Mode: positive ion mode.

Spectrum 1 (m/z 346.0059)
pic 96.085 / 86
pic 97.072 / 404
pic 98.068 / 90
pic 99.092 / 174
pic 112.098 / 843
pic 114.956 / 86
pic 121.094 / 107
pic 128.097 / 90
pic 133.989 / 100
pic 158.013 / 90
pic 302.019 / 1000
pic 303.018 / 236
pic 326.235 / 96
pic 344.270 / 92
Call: Losses from the precursor: CO2 to 302.019. By mass alone: 99.092 C5H11N2+. Retention 8.7 min.

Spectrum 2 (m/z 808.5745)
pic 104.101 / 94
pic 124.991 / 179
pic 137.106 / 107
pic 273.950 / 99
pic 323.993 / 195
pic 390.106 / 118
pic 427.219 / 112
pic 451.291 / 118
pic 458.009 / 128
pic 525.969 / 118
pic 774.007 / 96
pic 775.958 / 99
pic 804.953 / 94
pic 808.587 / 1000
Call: Ion formula probably C46H83NO8P+. A better scan would help confirm this. Retention 8.7 min.

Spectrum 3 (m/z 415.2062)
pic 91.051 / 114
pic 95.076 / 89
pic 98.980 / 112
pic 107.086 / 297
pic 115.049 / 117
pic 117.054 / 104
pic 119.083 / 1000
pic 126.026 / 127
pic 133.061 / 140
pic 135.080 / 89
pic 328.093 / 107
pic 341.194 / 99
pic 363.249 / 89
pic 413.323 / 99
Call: Ion C22H32NaO6+, likely [M+Na]+ of C22H32O6; structure open. A better scan would help confirm this. Confidence 0.75. Retention 8.7 min.
Peak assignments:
  107.086: C8H11+
  117.054: C5H9O3+
  133.061: C7H10NaO+
  135.080: C9H11O+
  341.194: C18H29O6+ loss of C4H3Na
Structure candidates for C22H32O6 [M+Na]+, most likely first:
  CC(=O)OC1(C)C(OC(=O)C2(C)OC2C)CCC2(C)CC(=O)C(=C(C)C)CC21 (7%)
  CC(=O)OCC(=CC(=O)O)CCC1C(C=O)=CC(O)C2C(C)(C)CCCC12C (3%)
  none of these (90%)

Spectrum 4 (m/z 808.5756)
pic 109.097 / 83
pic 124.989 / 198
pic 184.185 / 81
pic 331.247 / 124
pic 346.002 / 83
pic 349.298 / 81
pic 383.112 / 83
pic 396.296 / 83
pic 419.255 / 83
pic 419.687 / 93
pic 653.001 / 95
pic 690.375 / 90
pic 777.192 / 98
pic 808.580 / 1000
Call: Ion formula probably C46H83NO8P+. A better scan would help confirm this. Retention 8.9 min.

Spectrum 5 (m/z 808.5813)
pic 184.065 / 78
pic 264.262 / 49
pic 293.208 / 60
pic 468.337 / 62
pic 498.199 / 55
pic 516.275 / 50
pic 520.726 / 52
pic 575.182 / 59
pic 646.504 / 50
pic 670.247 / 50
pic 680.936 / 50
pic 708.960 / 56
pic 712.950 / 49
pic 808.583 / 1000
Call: Ion formula probably C46H83NO8P+. A better scan would help confirm this. Retention 8.9 min.

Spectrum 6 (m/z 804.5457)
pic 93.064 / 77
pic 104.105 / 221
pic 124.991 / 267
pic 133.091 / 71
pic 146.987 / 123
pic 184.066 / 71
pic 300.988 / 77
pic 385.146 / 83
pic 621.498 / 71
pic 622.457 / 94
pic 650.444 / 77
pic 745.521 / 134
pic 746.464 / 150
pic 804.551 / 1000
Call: Ion formula probably C44H80NNaO8P+. Retention 9.0 min.

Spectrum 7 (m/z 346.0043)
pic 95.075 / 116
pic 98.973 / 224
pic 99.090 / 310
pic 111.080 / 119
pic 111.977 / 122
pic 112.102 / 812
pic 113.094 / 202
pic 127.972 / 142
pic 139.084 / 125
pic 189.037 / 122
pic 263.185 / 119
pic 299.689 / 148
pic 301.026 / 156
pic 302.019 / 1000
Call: By mass alone: 111.080 C7H11O+, 99.090 C5H11N2+. Retention 9.2 min.

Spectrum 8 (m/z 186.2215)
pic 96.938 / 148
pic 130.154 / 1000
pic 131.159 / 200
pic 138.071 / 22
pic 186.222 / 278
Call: Ion formula probably C12H28N+. A better scan would help confirm this. Much of the strong signal is not assigned to this ion. Retention 9.2 min.

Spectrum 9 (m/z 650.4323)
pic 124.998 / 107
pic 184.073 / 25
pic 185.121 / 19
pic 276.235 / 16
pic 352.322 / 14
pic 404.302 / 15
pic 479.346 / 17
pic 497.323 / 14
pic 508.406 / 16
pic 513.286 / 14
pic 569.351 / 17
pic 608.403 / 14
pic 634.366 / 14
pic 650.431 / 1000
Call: Ion formula probably C33H65NO9P+. Confidence 0.79. Retention 9.3 min.
Peak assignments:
  124.998: C2H6O4P+
  184.073: C5H15NO4P+
  479.346: C25H52O6P+ loss of C8H13NO3
  497.323: C24H50O8P+ loss of C9H15NO
  650.431: precursor

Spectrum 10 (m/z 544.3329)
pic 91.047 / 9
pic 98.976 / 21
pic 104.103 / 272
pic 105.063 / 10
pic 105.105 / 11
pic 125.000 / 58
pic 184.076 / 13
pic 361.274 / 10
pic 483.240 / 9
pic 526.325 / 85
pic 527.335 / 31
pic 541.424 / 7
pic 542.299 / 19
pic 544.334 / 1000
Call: Ion formula probably C28H51NO7P+. Retention 9.3 min.

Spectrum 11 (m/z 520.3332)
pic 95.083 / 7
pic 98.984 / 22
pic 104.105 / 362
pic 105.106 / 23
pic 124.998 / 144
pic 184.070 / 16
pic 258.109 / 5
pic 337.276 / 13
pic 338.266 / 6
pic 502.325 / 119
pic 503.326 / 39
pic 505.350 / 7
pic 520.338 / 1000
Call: Ion formula C26H51NO7P+; adduct and structure open. Retention 9.4 min.

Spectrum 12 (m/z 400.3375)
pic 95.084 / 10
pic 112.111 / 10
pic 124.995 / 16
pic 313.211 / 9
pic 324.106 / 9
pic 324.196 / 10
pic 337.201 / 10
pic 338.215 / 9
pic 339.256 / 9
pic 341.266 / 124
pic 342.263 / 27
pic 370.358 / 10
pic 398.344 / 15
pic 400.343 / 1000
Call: Ion formula probably C23H46NO4+. Confidence 0.88. Retention 9.5 min.
Peak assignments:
  95.084: C7H11+
  112.111: C7H14N+
  341.266: C20H37O4+ loss of C3H9N
  342.263: C19H36NO4+ loss of C4H10
  400.343: precursor

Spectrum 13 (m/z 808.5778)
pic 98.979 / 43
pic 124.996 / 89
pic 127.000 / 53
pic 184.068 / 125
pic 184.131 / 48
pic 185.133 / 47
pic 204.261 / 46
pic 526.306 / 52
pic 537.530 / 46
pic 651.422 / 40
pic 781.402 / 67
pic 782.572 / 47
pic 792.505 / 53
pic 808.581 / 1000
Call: Ion formula probably C46H83NO8P+. Retention 9.5 min.

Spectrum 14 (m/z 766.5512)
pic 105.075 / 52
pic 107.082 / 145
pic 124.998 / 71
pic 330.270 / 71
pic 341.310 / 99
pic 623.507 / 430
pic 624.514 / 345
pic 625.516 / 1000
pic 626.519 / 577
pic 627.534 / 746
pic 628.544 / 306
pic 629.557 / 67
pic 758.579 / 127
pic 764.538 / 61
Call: Ion formula probably C40H81NO10P+. Confidence 0.58. Retention 9.5 min.
Peak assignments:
  624.514: C37H70NO6+ loss of C3H11O4P
  628.544: C37H74NO6+ loss of C3H7O4P
  629.557: C38H78O4P+ loss of C2H3NO6

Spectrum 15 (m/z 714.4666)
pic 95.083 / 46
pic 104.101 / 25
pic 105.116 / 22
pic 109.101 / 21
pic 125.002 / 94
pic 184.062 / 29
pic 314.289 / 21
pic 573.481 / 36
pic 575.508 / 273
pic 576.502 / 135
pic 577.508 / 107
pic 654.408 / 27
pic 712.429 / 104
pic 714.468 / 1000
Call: Ion formula probably C38H69NO9P+. A better scan would help confirm this. Retention 9.6 min.

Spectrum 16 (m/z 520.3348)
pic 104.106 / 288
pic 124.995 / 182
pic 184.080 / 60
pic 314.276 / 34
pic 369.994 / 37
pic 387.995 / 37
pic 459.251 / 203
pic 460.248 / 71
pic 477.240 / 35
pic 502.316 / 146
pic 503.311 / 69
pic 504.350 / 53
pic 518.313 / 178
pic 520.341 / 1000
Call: Losses from the precursor: NH3 to 503.311. By mass alone: 104.106 C5H14NO+. Ranked ion formulas (unconfirmed): C26H51NO7P+ (score 0.27, explains 45%). Retention 9.6 min.

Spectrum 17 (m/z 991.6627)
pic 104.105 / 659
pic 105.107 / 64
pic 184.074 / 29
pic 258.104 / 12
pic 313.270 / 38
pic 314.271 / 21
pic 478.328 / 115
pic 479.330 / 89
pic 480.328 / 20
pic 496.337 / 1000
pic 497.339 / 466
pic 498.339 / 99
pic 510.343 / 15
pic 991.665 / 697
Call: Tentatively the lipid LPC 16:0 (C24H50NO7P, [2M+H]+). Another ion of the same compound would help confirm this. Confidence 0.54. Retention 9.7 min.

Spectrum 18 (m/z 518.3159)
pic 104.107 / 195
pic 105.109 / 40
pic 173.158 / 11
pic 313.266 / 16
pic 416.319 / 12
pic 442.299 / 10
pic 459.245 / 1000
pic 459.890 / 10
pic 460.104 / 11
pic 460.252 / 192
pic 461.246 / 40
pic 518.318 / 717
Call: Probably LPC 16:0, C24H50NO7P, as [M+Na]+. Confidence 0.76. Retention 9.7 min.
Peak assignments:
  104.107: C5H14NO+
  459.245: C21H41NaO7P+ loss of C3H9N
  518.318: precursor

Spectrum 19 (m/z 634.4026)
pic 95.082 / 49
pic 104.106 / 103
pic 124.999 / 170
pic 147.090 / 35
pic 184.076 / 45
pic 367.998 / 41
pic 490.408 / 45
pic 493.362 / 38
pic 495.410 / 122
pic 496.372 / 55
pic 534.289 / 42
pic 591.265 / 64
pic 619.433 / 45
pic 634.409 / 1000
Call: Ion formula probably C32H61NO9P+. Retention 9.8 min.

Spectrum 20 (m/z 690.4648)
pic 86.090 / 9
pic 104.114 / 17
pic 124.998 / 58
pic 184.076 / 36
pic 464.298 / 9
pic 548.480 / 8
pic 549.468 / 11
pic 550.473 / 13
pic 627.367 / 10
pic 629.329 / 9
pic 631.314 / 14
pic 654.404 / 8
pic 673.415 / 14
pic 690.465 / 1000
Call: Ion formula probably C36H69NO9P+. A better scan would help confirm this. Retention 9.9 min.

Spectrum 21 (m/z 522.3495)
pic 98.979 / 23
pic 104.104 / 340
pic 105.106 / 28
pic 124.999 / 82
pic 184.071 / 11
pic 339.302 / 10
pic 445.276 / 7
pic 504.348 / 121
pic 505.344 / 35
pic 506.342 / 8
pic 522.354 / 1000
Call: Ion formula probably C26H53NO7P+. Another ion of the same compound would help confirm this. Retention 9.9 min.

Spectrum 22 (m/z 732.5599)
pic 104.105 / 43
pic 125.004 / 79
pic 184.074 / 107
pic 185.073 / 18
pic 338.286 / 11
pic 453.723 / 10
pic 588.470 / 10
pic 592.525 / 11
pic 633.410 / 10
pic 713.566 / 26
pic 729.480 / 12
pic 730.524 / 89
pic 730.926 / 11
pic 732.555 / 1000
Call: Ion formula probably C39H79N3O7P+. Retention 10.0 min.

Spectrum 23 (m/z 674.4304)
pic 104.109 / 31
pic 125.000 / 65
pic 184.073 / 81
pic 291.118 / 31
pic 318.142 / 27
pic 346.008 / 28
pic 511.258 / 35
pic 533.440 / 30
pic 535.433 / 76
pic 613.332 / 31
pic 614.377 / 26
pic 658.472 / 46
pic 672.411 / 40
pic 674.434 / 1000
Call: Ion formula probably C35H65NO9P+. A better scan would help confirm this. Retention 10.1 min.

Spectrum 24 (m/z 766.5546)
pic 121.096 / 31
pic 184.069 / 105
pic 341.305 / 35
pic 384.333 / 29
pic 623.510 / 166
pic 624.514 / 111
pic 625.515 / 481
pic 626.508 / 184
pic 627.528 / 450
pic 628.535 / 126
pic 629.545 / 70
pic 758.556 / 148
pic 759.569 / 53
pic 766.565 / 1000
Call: By mass alone: 121.096 C4H13N2O2+. Retention 10.1 min.

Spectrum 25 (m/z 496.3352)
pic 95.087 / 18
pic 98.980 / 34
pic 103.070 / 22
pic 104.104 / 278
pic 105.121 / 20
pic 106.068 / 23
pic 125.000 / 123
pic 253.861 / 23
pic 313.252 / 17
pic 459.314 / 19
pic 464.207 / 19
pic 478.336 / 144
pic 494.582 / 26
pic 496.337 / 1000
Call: Ion formula probably C24H51NO7P+. Retention 10.1 min.

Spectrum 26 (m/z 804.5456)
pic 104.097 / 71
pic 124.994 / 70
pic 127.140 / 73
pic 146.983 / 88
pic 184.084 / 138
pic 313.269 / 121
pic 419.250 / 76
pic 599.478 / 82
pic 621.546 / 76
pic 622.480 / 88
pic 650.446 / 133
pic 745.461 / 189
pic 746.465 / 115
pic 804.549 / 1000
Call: Ion formula probably C44H80NNaO8P+. Confidence 0.58. Retention 10.1 min.
Peak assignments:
  146.983: C4H4O4P+
  419.250: C19H41NaO6P+
  746.465: C40H70NNaO8P+ loss of C4H10
  804.549: precursor

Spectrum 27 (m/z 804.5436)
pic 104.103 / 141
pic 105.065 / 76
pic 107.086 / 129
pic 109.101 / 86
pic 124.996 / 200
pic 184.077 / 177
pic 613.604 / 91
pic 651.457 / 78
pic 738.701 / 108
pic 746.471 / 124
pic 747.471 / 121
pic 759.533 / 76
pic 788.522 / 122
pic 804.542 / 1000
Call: By mass alone: 109.101 C8H13+, 105.065 C3H9N2O2+. Retention 10.2 min.

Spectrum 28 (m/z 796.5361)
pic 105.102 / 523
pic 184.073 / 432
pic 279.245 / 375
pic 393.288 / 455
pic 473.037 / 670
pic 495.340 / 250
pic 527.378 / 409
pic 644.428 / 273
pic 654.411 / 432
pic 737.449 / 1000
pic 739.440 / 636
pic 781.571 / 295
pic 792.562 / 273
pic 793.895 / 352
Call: By mass alone: 105.102 C4H13N2O+. Retention 10.4 min.

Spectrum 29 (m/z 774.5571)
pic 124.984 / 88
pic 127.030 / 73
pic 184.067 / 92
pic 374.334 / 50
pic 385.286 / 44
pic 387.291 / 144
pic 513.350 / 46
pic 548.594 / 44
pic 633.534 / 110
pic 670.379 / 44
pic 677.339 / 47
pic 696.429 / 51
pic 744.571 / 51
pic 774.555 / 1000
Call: Ion formula probably C42H81NO9P+. Retention 10.4 min.

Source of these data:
Source: Homo sapiens
Acquired on: micrOTOF-Q II
Data set: Study on the metabolomics and lipidomics approach of cells infected by SARS-CoV-2 virus
Tags: mass spectrometry, metabolomics, lipidomics, SARS-CoV-2
Accession: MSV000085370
